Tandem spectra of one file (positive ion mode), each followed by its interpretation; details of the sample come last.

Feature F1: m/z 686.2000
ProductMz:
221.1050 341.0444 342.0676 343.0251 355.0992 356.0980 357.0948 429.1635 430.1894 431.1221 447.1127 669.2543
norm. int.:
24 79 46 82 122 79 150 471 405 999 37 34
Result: Reads as siloxane background ion. This scan alone may not settle the call. (p = 0.93). RT 1303 s.

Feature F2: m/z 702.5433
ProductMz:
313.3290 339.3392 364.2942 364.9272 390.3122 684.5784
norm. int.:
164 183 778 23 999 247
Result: Ion formula probably C39H77NO7P+. This scan alone may not settle the call. RT 1305 s.

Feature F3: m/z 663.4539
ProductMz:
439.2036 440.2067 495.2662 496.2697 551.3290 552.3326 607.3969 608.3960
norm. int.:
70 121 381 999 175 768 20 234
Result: [M+H]+ of C42H63O4P, probably Tris(2,4-di-tert-butylphenyl)phosphate, CC(C)(C)c1ccc(OP(=O)(Oc2ccc(C(C)(C)C)cc2C(C)(C)C)Oc2ccc(C(C)(C)C)cc2C(C)(C)C)c(C(C)(C)C)c1. RT 1276 s.

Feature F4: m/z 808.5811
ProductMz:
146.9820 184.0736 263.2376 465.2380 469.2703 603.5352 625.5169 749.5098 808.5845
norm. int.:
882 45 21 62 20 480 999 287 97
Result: Ion formula probably C44H84NNaO8P+. Class: Glycerophospholipids. (p = 0.64). RT 1263 s.
Peak formulas, by exact mass: 808.5845 C44H84NNaO8P+ (precursor); 749.5098 C41H75NaO8P+ loss of C3H9N; 465.2380 C23H39NaO6P+; 146.9820 C2H5NaO4P+

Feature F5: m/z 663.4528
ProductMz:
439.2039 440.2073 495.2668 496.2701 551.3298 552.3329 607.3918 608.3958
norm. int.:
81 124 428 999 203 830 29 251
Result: [M+H]+ of C42H63O4P, probably Tris(2,4-di-tert-butylphenyl)phosphate, CC(C)(C)c1ccc(OP(=O)(Oc2ccc(C(C)(C)C)cc2C(C)(C)C)Oc2ccc(C(C)(C)C)cc2C(C)(C)C)c(C(C)(C)C)c1. RT 1267 s.

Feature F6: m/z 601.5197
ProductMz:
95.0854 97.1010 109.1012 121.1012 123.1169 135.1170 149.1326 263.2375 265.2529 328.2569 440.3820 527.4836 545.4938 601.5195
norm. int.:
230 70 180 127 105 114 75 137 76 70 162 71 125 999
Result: C39H69O4+; most likely C39H70O5 as [M+H-H2O]+. No structure assigned. (p = 0.84). RT 1352 s.
Peak formulas, by exact mass: 601.5195 C39H69O4+ (precursor); 545.4938 C36H65O3+ loss of C3H4O; 527.4836 C36H63O2+ loss of C3H6O2; 265.2529 C18H33O+; 263.2375 C18H31O+; 149.1326 C11H17+; 135.1170 C10H15+; 123.1169 C9H15+; 121.1012 C9H13+; 109.1012 C8H13+; 97.1010 C7H13+; 95.0854 C7H11+

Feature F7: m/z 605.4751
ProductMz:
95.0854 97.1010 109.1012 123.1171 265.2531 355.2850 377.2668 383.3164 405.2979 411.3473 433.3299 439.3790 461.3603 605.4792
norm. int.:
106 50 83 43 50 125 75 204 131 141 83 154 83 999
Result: Ion formula probably C35H66NaO6+. RT 1345 s.
Peak formulas, by exact mass: 605.4792 C35H66NaO6+ (precursor); 461.3603 C27H50NaO4+; 439.3790 C27H51O4+; 433.3299 C25H46NaO4+; 411.3473 C25H47O4+; 405.2979 C23H42NaO4+; 383.3164 C23H43O4+; 377.2668 C21H38NaO4+; 355.2850 C21H39O4+; 265.2531 C18H33O+; 123.1171 C9H15+; 109.1012 C8H13+; 97.1010 C7H13+; 95.0854 C7H11+

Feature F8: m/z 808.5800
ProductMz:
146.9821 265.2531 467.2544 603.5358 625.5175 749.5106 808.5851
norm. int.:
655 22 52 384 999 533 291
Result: Ion formula probably C44H84NNaO8P+. Class: Glycerophospholipids. (p = 0.64). RT 1237 s.
Peak formulas, by exact mass: 808.5851 C44H84NNaO8P+ (precursor); 749.5106 C41H75NaO8P+ loss of C3H9N; 467.2544 C23H41NaO6P+; 146.9821 C2H5NaO4P+

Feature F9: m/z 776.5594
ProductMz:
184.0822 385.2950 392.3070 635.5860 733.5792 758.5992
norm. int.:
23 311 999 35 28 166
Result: The ion is C45H79NO7P+. Class: Glycerophospholipids. This scan alone may not settle the call. (p = 0.96). RT 1300 s.

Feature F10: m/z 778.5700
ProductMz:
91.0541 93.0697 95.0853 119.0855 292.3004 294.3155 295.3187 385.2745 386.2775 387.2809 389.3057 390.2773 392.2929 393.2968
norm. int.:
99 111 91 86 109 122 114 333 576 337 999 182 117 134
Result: Ion formula probably C45H81NO7P+. This scan alone may not settle the call. (p = 0.70). RT 1294 s.
Peak formulas, by exact mass: 392.2929 C20H43NO4P+; 390.2773 C20H41NO4P+; 389.3057 C25H41O3+; 385.2745 C25H37O3+; 294.3155 C20H40N+; 292.3004 C20H38N+; 119.0855 C9H11+; 95.0853 C7H11+; 93.0697 C7H9+; 91.0541 C7H7+

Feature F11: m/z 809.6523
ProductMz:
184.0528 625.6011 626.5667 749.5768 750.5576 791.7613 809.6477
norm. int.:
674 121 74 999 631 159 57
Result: Ion formula probably C47H90N2O6P+. This scan alone may not settle the call. RT 1273 s.

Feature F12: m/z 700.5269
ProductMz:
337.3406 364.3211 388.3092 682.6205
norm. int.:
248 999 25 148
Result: Probably PE 34:1, C39H76NO8P, as [M+H-H2O]+. This scan alone may not settle the call. (p = 0.73). RT 1233 s.
Peak formulas, by exact mass: 364.3211 C23H42NO2+

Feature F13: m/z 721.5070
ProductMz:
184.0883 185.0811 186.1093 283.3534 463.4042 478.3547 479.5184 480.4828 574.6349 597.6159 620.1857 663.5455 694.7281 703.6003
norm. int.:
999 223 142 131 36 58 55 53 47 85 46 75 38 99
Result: Ion formula probably C38H73O12+. This scan alone may not settle the call. (p = 0.62). RT 1276 s.
Peak formulas, by exact mass: 479.5184 C33H67O+; 185.0811 C9H13O4+; 184.0883 C13H12O+•

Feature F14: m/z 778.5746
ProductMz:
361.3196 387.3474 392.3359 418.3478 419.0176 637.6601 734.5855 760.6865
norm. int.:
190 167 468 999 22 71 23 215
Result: The ion is C45H81NO7P+. Class: Glycerophospholipids. This scan alone may not settle the call. (p = 0.96). RT 1316 s.
Peak formulas, by exact mass: 418.3478 C30H44N+; 387.3474 C23H47O4+

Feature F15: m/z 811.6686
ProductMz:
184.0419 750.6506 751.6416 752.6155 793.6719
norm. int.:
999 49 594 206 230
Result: The ion is C47H92N2O6P+. This scan alone may not settle the call. RT 1345 s.

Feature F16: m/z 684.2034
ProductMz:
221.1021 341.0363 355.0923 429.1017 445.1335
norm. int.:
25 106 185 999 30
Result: Reads as siloxane background ion. This scan alone may not settle the call. (p = 0.93). RT 1302 s.

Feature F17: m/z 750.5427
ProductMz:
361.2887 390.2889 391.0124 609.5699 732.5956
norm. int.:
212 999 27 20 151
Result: Probably PE 38:4, C43H78NO8P, as [M+H-H2O]+. (p = 0.75). RT 1229 s.

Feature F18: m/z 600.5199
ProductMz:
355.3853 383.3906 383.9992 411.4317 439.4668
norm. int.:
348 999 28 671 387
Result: The ion is C35H70NO6+. This scan alone may not settle the call. RT 1343 s.

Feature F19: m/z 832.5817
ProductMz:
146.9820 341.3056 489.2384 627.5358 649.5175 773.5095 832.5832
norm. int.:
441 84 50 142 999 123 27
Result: A weak lead: PC 38:4, C46H84NO8P, [M+Na]+. (p = 0.50). RT 1250 s.
Peak formulas, by exact mass: 832.5832 C46H84NNaO8P+ (precursor); 773.5095 C43H75NaO8P+ loss of C3H9N; 489.2384 C25H39NaO6P+; 341.3056 C21H41O3+; 146.9820 C2H5NaO4P+

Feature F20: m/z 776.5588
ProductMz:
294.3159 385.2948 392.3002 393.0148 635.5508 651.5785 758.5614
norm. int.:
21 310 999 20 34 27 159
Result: Ion formula probably C45H79NO7P+. RT 1289 s.

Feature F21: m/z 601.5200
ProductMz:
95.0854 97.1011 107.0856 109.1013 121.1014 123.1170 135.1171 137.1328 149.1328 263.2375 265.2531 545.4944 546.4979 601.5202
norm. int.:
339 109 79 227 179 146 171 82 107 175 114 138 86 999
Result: C39H69O4+; most likely C39H70O5 as [M+H-H2O]+. No structure assigned. (p = 0.85). RT 1351 s.
Peak formulas, by exact mass: 601.5202 C39H69O4+ (precursor); 545.4944 C36H65O3+ loss of C3H4O; 265.2531 C18H33O+; 263.2375 C18H31O+; 149.1328 C11H17+; 137.1328 C10H17+; 135.1171 C10H15+; 123.1170 C9H15+; 121.1014 C9H13+; 109.1013 C8H13+; 107.0856 C8H11+; 97.1011 C7H13+; 95.0854 C7H11+

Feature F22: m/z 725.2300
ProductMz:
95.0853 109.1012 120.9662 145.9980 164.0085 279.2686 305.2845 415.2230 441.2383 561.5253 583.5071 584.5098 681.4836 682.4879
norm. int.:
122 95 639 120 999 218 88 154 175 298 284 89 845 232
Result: Fragments with one fitting formula: 109.1012 C8H13+, 95.0853 C7H11+. RT 1308 s.

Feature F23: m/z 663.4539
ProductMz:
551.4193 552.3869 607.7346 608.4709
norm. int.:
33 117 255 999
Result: The ion is C42H64O4P+. This scan alone may not settle the call. Much of the strong signal is not assigned to this ion. RT 1276 s.

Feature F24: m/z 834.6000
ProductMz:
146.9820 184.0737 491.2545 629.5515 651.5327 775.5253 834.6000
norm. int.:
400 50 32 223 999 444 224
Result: Ion formula probably C46H86NNaO8P+. Class: Glycerophospholipids. (p = 0.59). RT 1290 s.
Peak formulas, by exact mass: 834.6000 C46H86NNaO8P+ (precursor); 775.5253 C43H77NaO8P+ loss of C3H9N; 146.9820 C2H5NaO4P+

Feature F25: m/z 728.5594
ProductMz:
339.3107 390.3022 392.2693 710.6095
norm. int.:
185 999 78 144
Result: A weak lead: PE 36:1, C41H80NO8P, [M+H-H2O]+. This scan alone may not settle the call. (p = 0.67). RT 1313 s.
Peak formulas, by exact mass: 390.3022 C24H40NO3+

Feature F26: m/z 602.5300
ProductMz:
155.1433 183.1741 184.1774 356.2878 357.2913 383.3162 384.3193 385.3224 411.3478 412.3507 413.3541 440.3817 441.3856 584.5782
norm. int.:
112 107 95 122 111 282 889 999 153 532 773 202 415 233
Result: Fragments with one fitting formula: 155.1433 C10H19O+. RT 1340 s.

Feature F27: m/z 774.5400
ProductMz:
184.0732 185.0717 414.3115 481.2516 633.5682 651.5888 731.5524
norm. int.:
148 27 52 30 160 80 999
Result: Ion formula probably C43H78NNaO7P+. This scan alone may not settle the call. Much of the strong signal is not assigned to this ion. RT 1315 s.

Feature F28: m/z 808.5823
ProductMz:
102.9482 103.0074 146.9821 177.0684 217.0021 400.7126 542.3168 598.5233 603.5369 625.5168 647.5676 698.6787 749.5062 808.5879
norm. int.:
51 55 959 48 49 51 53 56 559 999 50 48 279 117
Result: Ion formula probably C44H84NNaO8P+. Class: Glycerophospholipids. (p = 0.64). RT 1255 s.
Peak formulas, by exact mass: 808.5879 C44H84NNaO8P+ (precursor); 749.5062 C41H75NaO8P+ loss of C3H9N; 603.5369 C39H71O4+; 146.9821 C2H5NaO4P+

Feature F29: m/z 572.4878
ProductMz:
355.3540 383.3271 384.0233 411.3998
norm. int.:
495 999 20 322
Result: Ion formula probably C33H66NO6+. RT 1245 s.

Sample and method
Sample origin: Homo sapiens
Mass spectrometer: LTQ Velos ETD
This injection: material: blood plasma; method: LC-MS/MS lipidomics positive mode; clinical group: reference population, no known metabolic disease
Study: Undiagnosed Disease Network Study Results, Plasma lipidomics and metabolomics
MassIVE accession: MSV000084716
